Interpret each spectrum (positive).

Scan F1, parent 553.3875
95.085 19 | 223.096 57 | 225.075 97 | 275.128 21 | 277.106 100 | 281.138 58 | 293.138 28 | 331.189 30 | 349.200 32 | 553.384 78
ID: Ion C35H53O5+, likely [M+H]+ of C35H52O5; structure open. Likely class: Prenol lipids. RT 960 s.
Assigned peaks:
  m/z 95.085 C7H11+
  m/z 223.096 C12H15O4+
  m/z 225.075 C11H13O5+
  m/z 275.128 C16H19O4+
  m/z 277.106 C15H17O5+
  m/z 281.138 C15H21O5+
  m/z 293.138 C16H21O5+
  m/z 331.189 C20H27O4+
  m/z 349.200 C20H29O5+
  m/z 553.384 C35H53O5+ precursor

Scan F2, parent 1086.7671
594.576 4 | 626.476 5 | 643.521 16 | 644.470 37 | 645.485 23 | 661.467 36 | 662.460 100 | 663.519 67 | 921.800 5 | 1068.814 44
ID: Tentative composition C70H104NO8+. This ion alone may not settle the call. RT 963 s.
Assigned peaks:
  m/z 626.476 C39H64NO5+
  m/z 643.521 C48H67+
  m/z 645.485 C43H65O4+
  m/z 661.467 C39H65O8+
  m/z 662.460 C38H64NO8+
  m/z 663.519 C40H71O7+

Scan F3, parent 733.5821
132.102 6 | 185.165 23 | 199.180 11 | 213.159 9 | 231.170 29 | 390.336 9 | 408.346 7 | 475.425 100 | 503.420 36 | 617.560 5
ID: Tentative formulas, best first: C40H82N2O7P+ (94% of fragment height); C42H77N4O6+ (94% of fragment height). The first would be C40H81N2O7P as [M+H]+. If C40H82N2O7P+: peaks explained: 503.420 C29H60O4P+, 475.425 C28H60O3P+, 408.346 C25H46NO3+, 390.336 C25H44NO2+, 231.170 C11H23N2O3+, 213.159 C11H21N2O2+, 199.180 C11H23N2O+, 185.165 C10H21N2O+, 132.102 C6H14NO2+. RT 966 s.

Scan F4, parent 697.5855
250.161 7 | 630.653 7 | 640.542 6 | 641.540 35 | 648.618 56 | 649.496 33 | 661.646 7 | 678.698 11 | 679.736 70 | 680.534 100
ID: Reads as inorganic or metal-containing ion. RT 969 s.

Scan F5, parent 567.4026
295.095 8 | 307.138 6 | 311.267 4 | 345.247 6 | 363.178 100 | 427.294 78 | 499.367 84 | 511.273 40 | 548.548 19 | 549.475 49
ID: Tentative composition C36H55O5+. This scan alone may not settle the call. Some main peaks are unassigned, so the spectrum may be mixed. RT 980 s.

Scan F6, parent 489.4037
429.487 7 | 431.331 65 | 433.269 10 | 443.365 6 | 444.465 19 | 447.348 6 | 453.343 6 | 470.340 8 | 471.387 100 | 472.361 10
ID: Tentative composition C30H53N2O3+. This scan alone may not settle the call. RT 987 s.

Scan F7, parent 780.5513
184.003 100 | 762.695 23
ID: Tentative composition C44H79NO8P+. This scan alone may not settle the call. RT 995 s.

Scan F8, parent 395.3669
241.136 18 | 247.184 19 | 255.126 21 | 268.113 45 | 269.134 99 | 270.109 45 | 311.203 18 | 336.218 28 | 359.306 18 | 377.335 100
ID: Tentative composition C29H47+. This scan alone may not settle the call. Some main peaks are unassigned, so the spectrum may be mixed. RT 997 s.

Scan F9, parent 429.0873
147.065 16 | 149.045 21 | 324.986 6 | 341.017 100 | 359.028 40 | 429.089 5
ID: Reads as siloxane background ion. RT 1011 s.

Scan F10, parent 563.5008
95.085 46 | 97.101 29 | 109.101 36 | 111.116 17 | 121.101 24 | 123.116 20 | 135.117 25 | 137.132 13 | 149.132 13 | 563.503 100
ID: Tentative composition C36H67O4+. RT 1012 s.
Assigned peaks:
  m/z 95.085 C7H11+
  m/z 97.101 C7H13+
  m/z 109.101 C8H13+
  m/z 111.116 C8H15+
  m/z 121.101 C9H13+
  m/z 123.116 C9H15+
  m/z 135.117 C10H15+
  m/z 137.132 C10H17+
  m/z 149.132 C11H17+
  m/z 563.503 C36H67O4+ precursor

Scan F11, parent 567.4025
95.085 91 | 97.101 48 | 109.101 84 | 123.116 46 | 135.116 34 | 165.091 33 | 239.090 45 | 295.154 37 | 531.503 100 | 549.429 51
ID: Ion C36H55O5+, likely [M+H]+ of C36H54O5; structure open. Likely class: Prenol lipids. This scan alone may not settle the call. RT 1014 s.
Assigned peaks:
  m/z 95.085 C7H11+
  m/z 97.101 C7H13+
  m/z 109.101 C8H13+
  m/z 123.116 C9H15+
  m/z 135.116 C10H15+
  m/z 165.091 C10H13O2+
  m/z 239.090 C12H15O5+
  m/z 295.154 C16H23O5+

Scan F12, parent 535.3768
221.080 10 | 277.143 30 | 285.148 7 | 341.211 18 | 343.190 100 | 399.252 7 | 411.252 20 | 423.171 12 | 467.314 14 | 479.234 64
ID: Tentative composition C35H51O4+. Likely class: Prenol lipids. RT 1014 s.
Assigned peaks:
  m/z 221.080 C12H13O4+
  m/z 277.143 C16H21O4+
  m/z 285.148 C18H21O3+
  m/z 341.211 C22H29O3+
  m/z 343.190 C21H27O4+
  m/z 399.252 C25H35O4+
  m/z 411.252 C26H35O4+
  m/z 467.314 C30H43O4+

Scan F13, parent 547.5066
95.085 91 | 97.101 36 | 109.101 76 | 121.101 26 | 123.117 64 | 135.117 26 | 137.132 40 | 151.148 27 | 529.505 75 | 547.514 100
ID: By mass alone: 151.148 C11H19+, 137.132 C10H17+, 135.117 C10H15+, 123.117 C9H15+, 121.101 C9H13+, 109.101 C8H13+, 97.101 C7H13+, 95.085 C7H11+. RT 1015 s.

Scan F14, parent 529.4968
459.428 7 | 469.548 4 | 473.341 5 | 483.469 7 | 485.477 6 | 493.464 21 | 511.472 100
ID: Tentative composition C36H65O2+. This scan alone may not settle the call. Some main peaks are unassigned, so the spectrum may be mixed. RT 1016 s.

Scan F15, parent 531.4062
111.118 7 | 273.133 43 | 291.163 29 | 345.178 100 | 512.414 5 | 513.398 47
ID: Tentative composition C30H59O5S+. This scan alone may not settle the call. RT 1021 s.

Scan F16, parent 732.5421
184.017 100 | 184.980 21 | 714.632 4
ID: Tentative composition C40H77NO8P+. The selected precursor is its M+2 isotope peak. RT 1025 s.

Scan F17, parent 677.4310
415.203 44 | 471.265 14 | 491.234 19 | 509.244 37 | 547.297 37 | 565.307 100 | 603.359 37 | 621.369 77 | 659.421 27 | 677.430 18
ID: Tentative composition C42H62O5P+. RT 1037 s.
Assigned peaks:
  m/z 415.203 C24H32O4P+
  m/z 471.265 C28H40O4P+
  m/z 491.234 C30H36O4P+
  m/z 509.244 C30H38O5P+
  m/z 547.297 C34H44O4P+
  m/z 565.307 C34H46O5P+
  m/z 603.359 C38H52O4P+
  m/z 621.369 C38H54O5P+
  m/z 659.421 C42H60O4P+
  m/z 677.430 C42H62O5P+ precursor

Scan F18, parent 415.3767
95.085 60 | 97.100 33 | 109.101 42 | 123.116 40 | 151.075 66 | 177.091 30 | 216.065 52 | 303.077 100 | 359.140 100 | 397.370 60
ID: Ion C25H51O4+, likely [M+H]+ of C25H50O4; structure open. RT 1040 s.

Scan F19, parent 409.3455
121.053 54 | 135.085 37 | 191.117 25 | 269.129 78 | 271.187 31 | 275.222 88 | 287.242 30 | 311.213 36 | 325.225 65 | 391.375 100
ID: The ion is C29H45O+. This scan alone may not settle the call. Some main peaks are unassigned, so the spectrum may be mixed. RT 1041 s.

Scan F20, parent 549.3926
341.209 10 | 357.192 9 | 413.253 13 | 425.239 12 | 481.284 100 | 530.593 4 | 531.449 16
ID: Tentative composition C36H53O4+. This scan alone may not settle the call. Some main peaks are unassigned, so the spectrum may be mixed. RT 1043 s.

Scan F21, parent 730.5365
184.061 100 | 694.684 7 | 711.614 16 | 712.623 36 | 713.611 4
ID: Tentative composition C40H77NO8P+. RT 1050 s.
Assigned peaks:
  m/z 184.061 C8H10NO4+

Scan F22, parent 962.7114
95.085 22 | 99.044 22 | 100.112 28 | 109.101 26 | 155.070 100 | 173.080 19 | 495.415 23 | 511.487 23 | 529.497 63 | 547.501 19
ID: By mass alone: 155.070 C8H11O3+, 109.101 C8H13+, 100.112 C6H14N+, 95.085 C7H11+. RT 1054 s.

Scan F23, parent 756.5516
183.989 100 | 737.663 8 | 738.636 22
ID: The ion is C42H79NO8P+. This scan alone may not settle the call. RT 1056 s.

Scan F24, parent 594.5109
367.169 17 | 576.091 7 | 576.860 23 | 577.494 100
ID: Reads as inorganic or metal-containing ion. This scan alone may not settle the call. RT 1057 s.

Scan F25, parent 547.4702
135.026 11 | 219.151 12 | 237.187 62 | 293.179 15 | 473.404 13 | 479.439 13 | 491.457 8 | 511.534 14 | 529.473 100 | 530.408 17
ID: The ion is C35H63O4+. This scan alone may not settle the call. Some main peaks are unassigned, so the spectrum may be mixed. RT 1059 s.

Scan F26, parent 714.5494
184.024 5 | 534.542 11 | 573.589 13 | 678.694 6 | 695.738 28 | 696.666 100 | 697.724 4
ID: Tentative composition C40H76NO9+. This scan alone may not settle the call. Some main peaks are unassigned, so the spectrum may be mixed. RT 1060 s.

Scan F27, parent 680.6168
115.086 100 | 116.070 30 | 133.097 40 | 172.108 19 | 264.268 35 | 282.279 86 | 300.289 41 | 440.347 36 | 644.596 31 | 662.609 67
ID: The ion is C42H82NO5+. RT 1060 s.
Assigned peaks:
  m/z 116.070 C5H10NO2+
  m/z 264.268 C18H34N+
  m/z 282.279 C18H36NO+
  m/z 300.289 C18H38NO2+
  m/z 644.596 C42H78NO3+
  m/z 662.609 C42H80NO4+

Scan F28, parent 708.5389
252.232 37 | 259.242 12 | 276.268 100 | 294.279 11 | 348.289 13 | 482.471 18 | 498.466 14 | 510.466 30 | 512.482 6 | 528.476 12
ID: A weak lead: HexCer 35:4;O2, C41H73NO8, [M+H]+. RT 1061 s.
Assigned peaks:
  m/z 252.232 C16H30NO+
  m/z 259.242 C19H31+
  m/z 276.268 C19H34N+
  m/z 294.279 C19H36NO+
  m/z 348.289 C22H38NO2+
  m/z 482.471 C34H60N+
  m/z 498.466 C34H60NO+
  m/z 510.466 C35H60NO+
  m/z 512.482 C35H62NO+
  m/z 528.476 C35H62NO2+

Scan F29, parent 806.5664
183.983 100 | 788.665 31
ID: Tentative composition C46H81NO8P+. Some main peaks are unassigned, so the spectrum may be mixed. RT 1066 s.

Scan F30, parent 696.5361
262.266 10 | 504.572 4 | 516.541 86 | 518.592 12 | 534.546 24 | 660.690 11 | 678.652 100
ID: Reads as inorganic or metal-containing ion. RT 1079 s.

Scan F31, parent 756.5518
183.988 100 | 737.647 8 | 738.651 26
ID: Tentative composition C42H79NO8P+. RT 1087 s.

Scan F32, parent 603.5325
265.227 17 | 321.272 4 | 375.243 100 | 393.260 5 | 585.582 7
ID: Tentative composition C39H71O4+. Some main peaks are unassigned, so the spectrum may be mixed. RT 1089 s.

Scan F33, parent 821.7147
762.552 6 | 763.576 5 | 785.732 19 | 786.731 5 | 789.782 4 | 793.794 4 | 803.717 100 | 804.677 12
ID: Tentative composition C58H93O2+. This ion alone may not settle the call. Some main peaks are unassigned, so the spectrum may be mixed. RT 1089 s.

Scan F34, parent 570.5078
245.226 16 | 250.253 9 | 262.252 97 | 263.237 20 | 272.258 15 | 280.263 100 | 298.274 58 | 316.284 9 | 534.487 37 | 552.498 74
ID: Ion C34H68NO5+, likely [M+H]+ of C34H67NO5; structure open. RT 1099 s.
Assigned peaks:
  m/z 245.226 C18H29+
  m/z 250.253 C17H32N+
  m/z 262.252 C18H32N+
  m/z 263.237 C18H31O+
  m/z 272.258 C16H34NO2+
  m/z 280.263 C18H34NO+
  m/z 298.274 C18H36NO2+
  m/z 316.284 C18H38NO3+
  m/z 534.487 C34H64NO3+
  m/z 552.498 C34H66NO4+

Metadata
Source given for the study: soil microbial community
Instrument: LTQ Orbitrap Velos Pro
Material: arid grassland soil
Treatment: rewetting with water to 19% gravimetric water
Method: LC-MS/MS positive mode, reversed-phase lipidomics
Time: 90 min after wet-up
Dataset: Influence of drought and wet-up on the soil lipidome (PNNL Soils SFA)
